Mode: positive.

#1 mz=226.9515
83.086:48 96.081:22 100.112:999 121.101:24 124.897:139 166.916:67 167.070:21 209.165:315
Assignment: Likely salt cluster ion: C3H3O6Na4+. A better scan would help confirm this. (p = 0.95). It comes off at 38 s.

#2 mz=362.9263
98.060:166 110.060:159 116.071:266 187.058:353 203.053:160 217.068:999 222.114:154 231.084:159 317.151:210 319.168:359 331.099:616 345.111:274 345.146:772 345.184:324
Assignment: Reads as inorganic or metal-containing ion. A better scan would help confirm this. (p = 0.78). It comes off at 39 s.

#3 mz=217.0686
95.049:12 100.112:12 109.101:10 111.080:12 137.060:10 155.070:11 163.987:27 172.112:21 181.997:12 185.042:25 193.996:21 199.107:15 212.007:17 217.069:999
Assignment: Ion formula probably C7H14NaO6+. A better scan would help confirm this. It comes off at 39 s.

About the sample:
Source given for the study: environmental samples
Acquired on: Q Exactive
Study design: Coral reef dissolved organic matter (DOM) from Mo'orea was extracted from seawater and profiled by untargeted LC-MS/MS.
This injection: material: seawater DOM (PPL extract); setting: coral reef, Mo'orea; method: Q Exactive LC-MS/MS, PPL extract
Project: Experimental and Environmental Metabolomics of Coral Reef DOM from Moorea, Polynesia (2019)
